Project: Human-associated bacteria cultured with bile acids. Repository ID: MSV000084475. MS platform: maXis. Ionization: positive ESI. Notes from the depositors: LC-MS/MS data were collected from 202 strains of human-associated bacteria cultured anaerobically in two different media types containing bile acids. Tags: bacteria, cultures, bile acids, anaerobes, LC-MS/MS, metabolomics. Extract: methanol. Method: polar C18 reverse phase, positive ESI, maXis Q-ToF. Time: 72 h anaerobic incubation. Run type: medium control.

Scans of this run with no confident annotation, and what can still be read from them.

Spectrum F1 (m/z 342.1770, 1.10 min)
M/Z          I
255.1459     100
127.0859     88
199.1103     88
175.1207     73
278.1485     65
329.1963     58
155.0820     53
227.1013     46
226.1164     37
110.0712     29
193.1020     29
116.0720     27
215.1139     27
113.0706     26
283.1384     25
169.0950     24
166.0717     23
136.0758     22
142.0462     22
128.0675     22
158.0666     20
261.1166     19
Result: Formula candidates: C14H24N5O5+ (72% of fragment height). Fragments with one fitting formula: 136.0758 C8H10NO+, 113.0706 C5H9N2O+, 110.0712 C5H8N3+.

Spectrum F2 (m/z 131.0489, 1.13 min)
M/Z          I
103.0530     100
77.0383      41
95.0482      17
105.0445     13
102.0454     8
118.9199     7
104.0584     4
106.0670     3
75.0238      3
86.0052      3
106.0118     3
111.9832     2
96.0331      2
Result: Ion formula C9H7O+; adduct and structure open. This scan alone may not settle the call.

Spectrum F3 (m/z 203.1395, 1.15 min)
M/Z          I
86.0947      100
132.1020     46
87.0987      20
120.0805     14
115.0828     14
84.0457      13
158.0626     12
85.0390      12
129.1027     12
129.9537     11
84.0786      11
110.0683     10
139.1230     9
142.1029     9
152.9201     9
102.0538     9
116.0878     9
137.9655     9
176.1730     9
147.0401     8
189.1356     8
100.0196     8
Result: Ion C9H19N2O3+, likely [M+H]+ of C9H18N2O3; structure open. Some main peaks are unassigned, so the spectrum may be mixed.

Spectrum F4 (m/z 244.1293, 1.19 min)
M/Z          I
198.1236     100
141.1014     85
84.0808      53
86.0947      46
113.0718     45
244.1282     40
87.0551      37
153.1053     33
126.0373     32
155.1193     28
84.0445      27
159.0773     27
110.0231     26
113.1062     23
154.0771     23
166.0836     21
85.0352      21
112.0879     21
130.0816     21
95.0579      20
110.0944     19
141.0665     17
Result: Ion formula C10H18N3O4+; adduct and structure open. This scan alone may not settle the call.

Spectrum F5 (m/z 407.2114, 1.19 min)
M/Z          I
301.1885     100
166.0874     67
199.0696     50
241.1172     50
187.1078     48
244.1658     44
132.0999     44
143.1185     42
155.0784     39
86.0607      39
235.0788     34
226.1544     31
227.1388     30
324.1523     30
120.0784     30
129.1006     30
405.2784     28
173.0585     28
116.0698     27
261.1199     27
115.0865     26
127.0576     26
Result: Fragments with one fitting formula: 116.0698 C5H10NO2+, 115.0865 C5H11N2O+.

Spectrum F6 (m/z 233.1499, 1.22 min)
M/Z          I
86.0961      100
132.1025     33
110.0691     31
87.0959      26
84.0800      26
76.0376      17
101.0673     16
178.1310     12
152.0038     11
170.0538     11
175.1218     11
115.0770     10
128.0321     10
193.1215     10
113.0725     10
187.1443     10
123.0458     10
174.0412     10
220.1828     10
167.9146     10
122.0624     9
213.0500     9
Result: Ion C10H21N2O4+, likely [M+H]+ of C10H20N2O4; structure open. Likely class: Carboxylic acids and derivatives.

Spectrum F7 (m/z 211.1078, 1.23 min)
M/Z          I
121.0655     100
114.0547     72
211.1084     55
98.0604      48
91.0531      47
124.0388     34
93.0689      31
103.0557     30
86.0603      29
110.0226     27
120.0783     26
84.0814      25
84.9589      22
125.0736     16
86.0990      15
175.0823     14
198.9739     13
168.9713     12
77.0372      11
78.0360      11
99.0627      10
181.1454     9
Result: Tentative composition C10H15N2O3+.

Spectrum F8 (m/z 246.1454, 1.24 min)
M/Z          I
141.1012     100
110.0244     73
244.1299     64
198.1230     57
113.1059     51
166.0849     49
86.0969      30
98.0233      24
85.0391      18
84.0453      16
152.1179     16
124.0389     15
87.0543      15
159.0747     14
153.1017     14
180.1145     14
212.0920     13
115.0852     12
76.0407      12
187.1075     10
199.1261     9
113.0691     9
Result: Tentatively Asn-Leu, CC(C)CC(NC(=O)C(N)CC(N)=O)C(=O)O or a related isomer (C10H19N3O4, [M+H]+). Likely class: Carboxylic acids and derivatives.
Candidates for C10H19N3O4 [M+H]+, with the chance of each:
  Asn-Leu, CC(C)CC(NC(=O)C(N)CC(N)=O)C(=O)O, p=41%
  Asparaginyl-Isoleucine, CCC(C)C(NC(=O)C(N)CC(N)=O)C(=O)O, p=3%
  none of these, p=56%

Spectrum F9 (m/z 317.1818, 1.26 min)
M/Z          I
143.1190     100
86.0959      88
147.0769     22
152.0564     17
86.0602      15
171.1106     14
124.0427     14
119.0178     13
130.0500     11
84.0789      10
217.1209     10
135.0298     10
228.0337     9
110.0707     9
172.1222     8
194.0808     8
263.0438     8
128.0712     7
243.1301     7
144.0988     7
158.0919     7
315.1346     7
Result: Tentative composition C13H25N4O5+. This scan alone may not settle the call.

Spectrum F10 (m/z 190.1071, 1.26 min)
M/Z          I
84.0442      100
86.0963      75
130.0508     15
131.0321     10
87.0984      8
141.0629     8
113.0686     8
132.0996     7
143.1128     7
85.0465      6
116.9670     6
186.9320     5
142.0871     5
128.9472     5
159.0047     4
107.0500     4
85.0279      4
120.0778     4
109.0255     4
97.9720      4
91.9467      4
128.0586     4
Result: Ion formula C8H16NO4+; adduct and structure open. This scan alone may not settle the call.

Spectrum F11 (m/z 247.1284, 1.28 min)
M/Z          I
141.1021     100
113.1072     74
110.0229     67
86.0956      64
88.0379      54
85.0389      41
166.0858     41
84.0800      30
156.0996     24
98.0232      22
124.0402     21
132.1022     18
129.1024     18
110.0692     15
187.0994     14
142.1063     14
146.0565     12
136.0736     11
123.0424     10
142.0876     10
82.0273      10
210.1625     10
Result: Tentatively aspartylleucine, CC(C)CC(NC(=O)C(N)CC(=O)O)C(=O)O or a related isomer (C10H18N2O5, [M+H]+). Likely class: Carboxylic acids and derivatives.
Candidates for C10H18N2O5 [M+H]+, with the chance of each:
  aspartylleucine, CC(C)CC(NC(=O)C(N)CC(=O)O)C(=O)O, p=55%
  Asp-Ile, CCC(C)C(NC(=O)C(N)CC(=O)O)C(=O)O, p=4%
  none of these, p=41%

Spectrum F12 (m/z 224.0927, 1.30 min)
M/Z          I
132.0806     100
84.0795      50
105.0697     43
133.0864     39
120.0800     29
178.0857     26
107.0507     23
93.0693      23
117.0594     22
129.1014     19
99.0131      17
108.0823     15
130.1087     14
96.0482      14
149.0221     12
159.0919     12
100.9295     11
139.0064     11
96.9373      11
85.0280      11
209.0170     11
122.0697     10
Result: Ion formula C11H14NO4+; adduct and structure open. This scan alone may not settle the call.

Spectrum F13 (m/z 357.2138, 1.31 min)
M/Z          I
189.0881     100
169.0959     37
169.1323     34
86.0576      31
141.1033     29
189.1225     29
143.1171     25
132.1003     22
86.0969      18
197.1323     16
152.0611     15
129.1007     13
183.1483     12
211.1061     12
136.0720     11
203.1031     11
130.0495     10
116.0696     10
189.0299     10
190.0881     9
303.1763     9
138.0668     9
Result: Ion formula C16H29N4O5+; adduct and structure open. This scan alone may not settle the call.

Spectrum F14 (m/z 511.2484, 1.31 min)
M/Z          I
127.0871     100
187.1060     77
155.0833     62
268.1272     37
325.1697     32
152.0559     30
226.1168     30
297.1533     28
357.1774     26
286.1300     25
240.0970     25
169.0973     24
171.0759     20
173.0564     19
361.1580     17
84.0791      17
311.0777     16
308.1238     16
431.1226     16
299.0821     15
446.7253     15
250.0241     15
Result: Fragments with one fitting formula: 171.0759 C7H11N2O3+, 169.0973 C8H13N2O2+.

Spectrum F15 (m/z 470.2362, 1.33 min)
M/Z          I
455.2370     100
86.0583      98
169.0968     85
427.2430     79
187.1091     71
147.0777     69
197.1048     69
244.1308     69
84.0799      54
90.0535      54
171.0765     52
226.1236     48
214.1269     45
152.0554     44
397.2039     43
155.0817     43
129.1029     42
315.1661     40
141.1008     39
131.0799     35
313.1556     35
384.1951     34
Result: Fragments with one fitting formula: 171.0765 C7H11N2O3+, 169.0968 C8H13N2O2+, 155.0817 C7H11N2O2+.

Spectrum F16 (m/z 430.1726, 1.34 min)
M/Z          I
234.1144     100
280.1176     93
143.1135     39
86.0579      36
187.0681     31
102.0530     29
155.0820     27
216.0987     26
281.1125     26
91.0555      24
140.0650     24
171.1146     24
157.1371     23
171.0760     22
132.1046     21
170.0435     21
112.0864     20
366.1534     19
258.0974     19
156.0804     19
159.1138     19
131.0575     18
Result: Tentative composition C19H28NO10+. This scan alone may not settle the call.

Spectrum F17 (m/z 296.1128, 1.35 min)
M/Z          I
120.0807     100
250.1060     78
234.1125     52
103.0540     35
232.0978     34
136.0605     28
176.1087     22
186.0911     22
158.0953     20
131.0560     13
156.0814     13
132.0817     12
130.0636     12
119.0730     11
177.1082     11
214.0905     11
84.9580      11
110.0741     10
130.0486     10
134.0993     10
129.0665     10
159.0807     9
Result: Ion formula C14H18NO6+; adduct and structure open. This scan alone may not settle the call.

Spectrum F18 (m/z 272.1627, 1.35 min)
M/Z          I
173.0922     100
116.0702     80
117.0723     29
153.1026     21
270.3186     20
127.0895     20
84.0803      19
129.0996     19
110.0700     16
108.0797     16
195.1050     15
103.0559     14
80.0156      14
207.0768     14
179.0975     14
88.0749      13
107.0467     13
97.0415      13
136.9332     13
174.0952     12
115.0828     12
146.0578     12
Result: Fragments with one fitting formula: 116.0702 C5H10NO2+, 88.0749 C4H10NO+, 84.0803 C5H10N+.

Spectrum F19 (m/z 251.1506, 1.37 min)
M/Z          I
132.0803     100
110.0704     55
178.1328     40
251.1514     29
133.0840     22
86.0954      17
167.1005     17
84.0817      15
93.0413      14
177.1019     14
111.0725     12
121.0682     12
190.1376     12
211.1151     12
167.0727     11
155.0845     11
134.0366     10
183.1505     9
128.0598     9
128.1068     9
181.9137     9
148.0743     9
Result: Ion C12H19N4O2+, likely [M+H]+ of C12H18N4O2; structure open. This scan alone may not settle the call.
Candidates, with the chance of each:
  Cyclo(histidyl-leucyl), CC(C)CC1NC(=O)C(Cc2cnc[nH]2)NC1=O as [M+H]+, p=14%
  Histidinyl-Leucine, CC(C)CC(NC(=O)C(N)Cc1c[nH]cn1)C(=O)O as [M+H-H2O]+, p=4%
  none of these, p=82%

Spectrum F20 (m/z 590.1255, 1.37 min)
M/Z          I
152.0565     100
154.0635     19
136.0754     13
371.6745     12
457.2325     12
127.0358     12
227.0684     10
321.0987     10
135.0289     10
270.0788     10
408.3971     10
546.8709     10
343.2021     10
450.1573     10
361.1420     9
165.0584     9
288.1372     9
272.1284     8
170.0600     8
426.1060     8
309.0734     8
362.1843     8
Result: Tentatively Nc1nc2c(ncn2C2OC(COP(=O)(O)OC3C(CO)OC(n4ccc(=O)[nH]c4=O)C3O)C(O)C2O)c(=O)[nH]1 or a related isomer (C19H24N7O13P, [M+H]+). Likely class: Purine nucleotides.
Candidates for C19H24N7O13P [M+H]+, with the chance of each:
  Nc1nc2c(ncn2C2OC(CO)C(OP(=O)(O)OCC3OC(n4ccc(=O)[nH]c4=O)C(O)C3O)C2O)c(=O)[nH]1, p=20%
  N=c1nc(O)c2ncn(C3OC(COP(=O)(O)OC4C(O)C(CO)OC4n4ccc(O)nc4=O)C(O)C3O)c2[nH]1, p=16%
  Nc1nc2c(ncn2C2OC(COP(=O)(O)OC3C(CO)OC(n4ccc(=O)[nH]c4=O)C3O)C(O)C2O)c(=O)[nH]1, p=6%
  Nc1nc2c(ncn2C2OC(COP(=O)(O)OCC3OC(n4ccc(=O)[nH]c4=O)C(O)C3O)C(O)C2O)c(=O)[nH]1, p=6%
  Nc1nc2c(ncn2C2OC(CO)C(O)C2OP(=O)(O)OC2C(O)C(CO)OC2n2ccc(=O)[nH]c2=O)c(=O)[nH]1, p=3%
  none of these, p=49%

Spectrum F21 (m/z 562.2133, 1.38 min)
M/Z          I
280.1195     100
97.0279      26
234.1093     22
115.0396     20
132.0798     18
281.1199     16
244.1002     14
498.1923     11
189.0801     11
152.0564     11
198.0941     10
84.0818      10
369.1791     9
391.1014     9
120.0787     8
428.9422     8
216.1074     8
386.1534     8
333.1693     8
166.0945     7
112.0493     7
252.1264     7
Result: Tentative composition C24H36NO14+. This scan alone may not settle the call.

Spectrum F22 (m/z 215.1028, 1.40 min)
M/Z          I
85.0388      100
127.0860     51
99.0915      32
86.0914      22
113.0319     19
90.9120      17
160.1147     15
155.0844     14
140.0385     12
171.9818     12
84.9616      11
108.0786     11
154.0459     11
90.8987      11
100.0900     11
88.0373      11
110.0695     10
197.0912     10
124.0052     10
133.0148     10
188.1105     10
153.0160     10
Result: Ion C9H15N2O4+, likely [M+H]+ of C9H14N2O4; structure open. Likely class: Carboxylic acids and derivatives.
